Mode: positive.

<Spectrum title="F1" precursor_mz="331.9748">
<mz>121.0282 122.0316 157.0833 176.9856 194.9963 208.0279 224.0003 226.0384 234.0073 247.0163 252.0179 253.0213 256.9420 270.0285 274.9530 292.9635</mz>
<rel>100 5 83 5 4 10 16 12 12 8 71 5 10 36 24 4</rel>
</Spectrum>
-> Mass differences fit SO3 to 252.0179. By mass alone: 121.0282 C7H5O2+. No formula scored well. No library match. Energy setting: 25.

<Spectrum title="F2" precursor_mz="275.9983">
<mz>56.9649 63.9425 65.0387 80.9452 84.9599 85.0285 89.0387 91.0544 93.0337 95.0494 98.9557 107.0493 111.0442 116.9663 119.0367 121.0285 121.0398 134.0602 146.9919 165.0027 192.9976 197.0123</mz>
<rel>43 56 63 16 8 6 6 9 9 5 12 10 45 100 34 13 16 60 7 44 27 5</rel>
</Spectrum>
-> Tentative composition C8H11BrN3O3+. Energy setting: 80.

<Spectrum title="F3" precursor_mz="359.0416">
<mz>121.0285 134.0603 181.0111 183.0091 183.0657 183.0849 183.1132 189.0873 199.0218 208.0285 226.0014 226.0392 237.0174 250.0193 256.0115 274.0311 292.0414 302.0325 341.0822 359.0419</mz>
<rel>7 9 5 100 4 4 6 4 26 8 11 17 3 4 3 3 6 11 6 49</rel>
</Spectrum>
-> Ion C12H16NaO9S+, likely [M+Na]+ of C12H16O9S; structure open. Energy setting: 25.
Annotated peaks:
  359.0419 = C12H16NaO9S+ precursor
  199.0218 = C6H8NaO6+ (loss of C6H8O3S)
  183.0657 = C9H11O4+ (loss of C3H5NaO5S)
  183.0091 = C6H8NaO3S+ (loss of C6H8O6)
  121.0285 = C7H5O2+

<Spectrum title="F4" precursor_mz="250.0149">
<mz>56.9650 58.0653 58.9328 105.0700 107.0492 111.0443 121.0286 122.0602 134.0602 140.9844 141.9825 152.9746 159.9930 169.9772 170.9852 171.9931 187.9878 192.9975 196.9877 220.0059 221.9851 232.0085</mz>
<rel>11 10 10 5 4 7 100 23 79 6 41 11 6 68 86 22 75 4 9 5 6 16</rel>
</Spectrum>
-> Reads as metal adduct ion. Energy setting: 50.

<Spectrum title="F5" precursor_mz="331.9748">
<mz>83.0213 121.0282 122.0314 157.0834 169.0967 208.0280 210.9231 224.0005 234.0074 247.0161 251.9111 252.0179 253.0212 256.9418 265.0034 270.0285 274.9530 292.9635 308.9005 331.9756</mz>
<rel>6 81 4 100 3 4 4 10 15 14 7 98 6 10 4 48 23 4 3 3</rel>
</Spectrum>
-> Mass differences fit C2H5NO2 to 256.9418, SO3 to 252.0179. By mass alone: 121.0282 C7H5O2+. No formula scored well. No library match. Energy setting: 20.

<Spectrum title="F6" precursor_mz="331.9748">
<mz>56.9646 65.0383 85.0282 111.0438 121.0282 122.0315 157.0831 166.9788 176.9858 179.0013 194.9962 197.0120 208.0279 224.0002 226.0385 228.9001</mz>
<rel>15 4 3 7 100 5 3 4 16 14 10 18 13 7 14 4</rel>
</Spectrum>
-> By mass alone: 121.0282 C7H5O2+, 111.0438 C6H7O2+. No formula scored well. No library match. Energy setting: 50.

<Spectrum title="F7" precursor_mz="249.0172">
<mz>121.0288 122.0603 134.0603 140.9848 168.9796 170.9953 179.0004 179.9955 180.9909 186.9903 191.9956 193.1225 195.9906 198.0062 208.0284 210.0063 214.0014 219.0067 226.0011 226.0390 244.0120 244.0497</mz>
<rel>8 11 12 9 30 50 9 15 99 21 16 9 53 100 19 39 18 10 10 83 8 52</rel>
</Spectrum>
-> Mass differences fit CH2O to 219.0067. No formula scored well. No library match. Energy setting: 30.

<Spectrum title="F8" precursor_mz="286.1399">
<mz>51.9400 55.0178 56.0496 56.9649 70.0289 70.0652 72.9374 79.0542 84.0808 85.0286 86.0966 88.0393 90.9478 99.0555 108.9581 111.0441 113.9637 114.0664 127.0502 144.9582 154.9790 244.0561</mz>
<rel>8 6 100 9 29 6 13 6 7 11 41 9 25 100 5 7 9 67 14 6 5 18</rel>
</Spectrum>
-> Tentative composition C12H20N3O5+. Energy setting: 60.
Annotated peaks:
  127.0502 = C5H7N2O2+ (loss of C7H13NO3)
  114.0664 = C4H8N3O+ (loss of C8H12O4)
  111.0441 = C6H7O2+ (loss of C6H13N3O3)
  99.0555 = C4H7N2O+ (loss of C8H13NO4)
  88.0393 = C3H6NO2+ (loss of C9H14N2O3)
  86.0966 = C5H12N+
  85.0286 = C4H5O2+
  84.0808 = C5H10N+
  79.0542 = C6H7+
  70.0652 = C4H8N+
  70.0289 = C3H4NO+
  56.0496 = C3H6N+
  55.0178 = C3H3O+

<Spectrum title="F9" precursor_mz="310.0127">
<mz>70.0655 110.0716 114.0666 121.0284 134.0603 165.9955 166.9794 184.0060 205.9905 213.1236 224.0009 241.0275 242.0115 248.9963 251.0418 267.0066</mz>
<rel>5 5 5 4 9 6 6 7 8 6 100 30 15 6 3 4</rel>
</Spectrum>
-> Reads as metal adduct ion. Energy setting: 30.

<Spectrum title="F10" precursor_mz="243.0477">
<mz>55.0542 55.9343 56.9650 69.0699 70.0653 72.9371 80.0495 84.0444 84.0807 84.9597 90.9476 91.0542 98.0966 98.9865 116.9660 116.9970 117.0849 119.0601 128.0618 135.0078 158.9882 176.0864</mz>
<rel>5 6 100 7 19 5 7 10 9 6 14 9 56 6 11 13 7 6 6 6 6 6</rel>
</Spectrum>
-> By mass alone: 119.0601 C7H7N2+, 91.0542 C7H7+, 84.0444 C4H6NO+, 80.0495 C5H6N+, 55.0542 C4H7+. No formula scored well. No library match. Energy setting: 60.

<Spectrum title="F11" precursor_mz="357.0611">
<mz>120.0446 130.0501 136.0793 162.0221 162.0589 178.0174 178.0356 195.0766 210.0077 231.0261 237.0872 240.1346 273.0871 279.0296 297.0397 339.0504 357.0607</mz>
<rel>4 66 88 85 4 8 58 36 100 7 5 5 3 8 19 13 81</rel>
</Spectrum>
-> Ion C11H21N2O5S3+, likely [M+H]+ of C11H20N2O5S3; structure open. Energy setting: 10.
Annotated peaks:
  357.0607 = C11H21N2O5S3+ precursor
  339.0504 = C11H19N2O4S3+ (loss of H2O)
  297.0397 = C9H17N2O3S3+ (loss of C2H4O2)
  279.0296 = C9H15N2O2S3+ (loss of C2H6O3)
  231.0261 = C8H11N2O2S2+ (loss of C3H10O3S)
  210.0077 = C6H12NOS3+ (loss of C5H9NO4)
  195.0766 = C9H11N2O3+ (loss of C2H10O2S3)
  178.0356 = C6H12NOS2+ (loss of C5H9NO4S)
  178.0174 = C5H8NO4S+ (loss of C6H13NOS2)
  162.0221 = C5H8NO3S+ (loss of C6H13NO2S2)
  136.0793 = C5H14NOS+
  130.0501 = C5H8NO3+

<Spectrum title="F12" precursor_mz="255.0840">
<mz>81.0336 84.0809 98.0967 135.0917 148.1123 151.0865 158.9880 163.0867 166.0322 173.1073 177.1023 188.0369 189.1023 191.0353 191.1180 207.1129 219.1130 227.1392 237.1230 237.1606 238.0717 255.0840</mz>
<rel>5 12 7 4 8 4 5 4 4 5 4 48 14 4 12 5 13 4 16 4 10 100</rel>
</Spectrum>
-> By mass alone: 151.0865 C8H11N2O+, 135.0917 C8H11N2+, 84.0809 C5H10N+, 81.0336 C5H5O+. Commonly read as 84.0809 (lysine or pipecolate immonium), though other structures fit. No formula scored well. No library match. Energy setting: 30.

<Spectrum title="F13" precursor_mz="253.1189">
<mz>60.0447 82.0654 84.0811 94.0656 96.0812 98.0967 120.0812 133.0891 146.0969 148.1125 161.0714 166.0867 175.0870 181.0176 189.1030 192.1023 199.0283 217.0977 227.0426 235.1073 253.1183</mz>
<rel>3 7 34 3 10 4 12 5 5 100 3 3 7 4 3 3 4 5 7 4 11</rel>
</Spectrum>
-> Tentative composition C12H17N2O4+. Energy setting: 30.
Annotated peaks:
  253.1183 = C12H17N2O4+ precursor
  235.1073 = C12H15N2O3+ (loss of H2O)
  217.0977 = C12H13N2O2+ (loss of 2 H2O)
  175.0870 = C10H11N2O+ (loss of C2H6O3)
  148.1125 = C10H14N+ (loss of C2H3NO4)
  146.0969 = C10H12N+ (loss of C2H5NO4)
  120.0812 = C8H10N+ (loss of C4H7NO4)
  98.0967 = C6H12N+ (loss of C6H5NO4)
  96.0812 = C6H10N+ (loss of C6H7NO4)
  84.0811 = C5H10N+ (loss of C7H7NO4)
  82.0654 = C5H8N+ (loss of C7H9NO4)

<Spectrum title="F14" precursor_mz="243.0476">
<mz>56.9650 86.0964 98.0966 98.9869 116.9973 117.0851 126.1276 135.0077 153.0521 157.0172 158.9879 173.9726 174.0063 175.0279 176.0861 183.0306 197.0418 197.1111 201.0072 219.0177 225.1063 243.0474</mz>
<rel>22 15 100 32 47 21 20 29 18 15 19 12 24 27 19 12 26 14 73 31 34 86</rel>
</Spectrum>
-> Mass differences fit CH2O2 to 197.0418. No formula scored well. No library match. Energy setting: 30.

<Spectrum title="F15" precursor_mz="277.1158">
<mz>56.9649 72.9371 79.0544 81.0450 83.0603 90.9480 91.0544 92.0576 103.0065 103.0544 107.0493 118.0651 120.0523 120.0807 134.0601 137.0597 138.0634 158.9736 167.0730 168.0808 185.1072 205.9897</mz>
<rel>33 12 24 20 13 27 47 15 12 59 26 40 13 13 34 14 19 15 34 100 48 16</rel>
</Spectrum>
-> Tentative composition C12H18N2NaO4+. A better scan would help confirm this. Energy setting: 60.
Annotated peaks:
  185.1072 = C12H13N2+ (loss of H5NaO4)
  137.0597 = C8H9O2+ (loss of C4H9N2NaO2)
  134.0601 = C8H8NO+ (loss of C4H10NNaO3)
  120.0807 = C8H10N+ (loss of C4H8NNaO4)
  118.0651 = C8H8N+ (loss of C4H10NNaO4)
  107.0493 = C7H7O+ (loss of C5H11N2NaO3)
  103.0544 = C8H7+ (loss of C4H11N2NaO4)
  91.0544 = C7H7+ (loss of C5H11N2NaO4)
  83.0603 = C4H7N2+ (loss of C8H11NaO4)
  81.0450 = C4H5N2+ (loss of C8H13NaO4)
  79.0544 = C6H7+ (loss of C6H11N2NaO4)

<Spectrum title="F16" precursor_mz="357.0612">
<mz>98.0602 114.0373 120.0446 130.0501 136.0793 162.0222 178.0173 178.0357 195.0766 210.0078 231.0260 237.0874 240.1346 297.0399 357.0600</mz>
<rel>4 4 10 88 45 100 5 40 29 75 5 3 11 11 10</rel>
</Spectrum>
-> Ion C11H21N2O5S3+, likely [M+H]+ of C11H20N2O5S3; structure open. Energy setting: 15.
Annotated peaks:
  357.0600 = C11H21N2O5S3+ precursor
  297.0399 = C9H17N2O3S3+ (loss of C2H4O2)
  231.0260 = C8H11N2O2S2+ (loss of C3H10O3S)
  210.0078 = C6H12NOS3+ (loss of C5H9NO4)
  195.0766 = C9H11N2O3+ (loss of C2H10O2S3)
  178.0357 = C6H12NOS2+ (loss of C5H9NO4S)
  178.0173 = C5H8NO4S+ (loss of C6H13NOS2)
  162.0222 = C5H8NO3S+ (loss of C6H13NO2S2)
  136.0793 = C5H14NOS+
  130.0501 = C5H8NO3+
  120.0446 = C7H6NO+

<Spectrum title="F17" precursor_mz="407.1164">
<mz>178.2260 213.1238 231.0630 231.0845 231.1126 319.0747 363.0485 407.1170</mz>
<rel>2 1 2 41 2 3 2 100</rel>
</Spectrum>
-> Ion C14H24NaO12+, likely [M+Na]+ of C14H24O12; structure open. Energy setting: 15.
Annotated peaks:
  407.1170 = C14H24NaO12+ precursor
  231.0845 = C8H16NaO6+ (loss of C6H8O6)

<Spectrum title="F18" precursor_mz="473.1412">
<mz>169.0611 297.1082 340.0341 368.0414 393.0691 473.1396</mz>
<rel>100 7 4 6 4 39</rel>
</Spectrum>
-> By mass alone: 169.0611 C7H9N2O3+. Tentative formulas, best first: C19H25N2O12+, score 0.19. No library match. Energy setting: 15.

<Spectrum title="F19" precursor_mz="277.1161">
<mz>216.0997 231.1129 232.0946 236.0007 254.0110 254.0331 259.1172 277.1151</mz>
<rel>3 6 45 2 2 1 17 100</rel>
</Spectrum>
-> Tentative composition C12H18N2NaO4+. Energy setting: 20.
Annotated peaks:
  277.1151 = C12H18N2NaO4+ precursor
  232.0946 = C11H15NNaO3+ (loss of CH3NO)
  216.0997 = C11H15NNaO2+ (loss of CH3NO2)

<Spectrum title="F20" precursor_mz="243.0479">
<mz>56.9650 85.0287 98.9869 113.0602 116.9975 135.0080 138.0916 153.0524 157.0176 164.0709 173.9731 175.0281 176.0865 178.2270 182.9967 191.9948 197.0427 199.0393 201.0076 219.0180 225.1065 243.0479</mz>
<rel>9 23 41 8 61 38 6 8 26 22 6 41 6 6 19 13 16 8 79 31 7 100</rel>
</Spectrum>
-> Tentative composition C8H12NaO7+. Much of the strong signal is not assigned to this ion. Energy setting: 25.

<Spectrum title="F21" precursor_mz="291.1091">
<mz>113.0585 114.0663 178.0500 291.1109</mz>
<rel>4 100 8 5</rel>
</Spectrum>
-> Tentative composition C13H15N4O4+. Energy setting: 25.
Annotated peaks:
  291.1109 = C13H15N4O4+ precursor
  178.0500 = C9H8NO3+ (loss of C4H7N3O)
  114.0663 = C4H8N3O+ (loss of C9H7NO3)

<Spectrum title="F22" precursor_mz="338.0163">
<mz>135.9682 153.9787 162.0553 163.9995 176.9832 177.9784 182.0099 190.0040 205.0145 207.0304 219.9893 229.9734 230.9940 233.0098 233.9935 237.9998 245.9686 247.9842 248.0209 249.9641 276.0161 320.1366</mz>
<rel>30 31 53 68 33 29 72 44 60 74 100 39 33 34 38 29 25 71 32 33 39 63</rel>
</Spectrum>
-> No formula scored well. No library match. Energy setting: 25.

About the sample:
Study organism: Homo sapiens
Study: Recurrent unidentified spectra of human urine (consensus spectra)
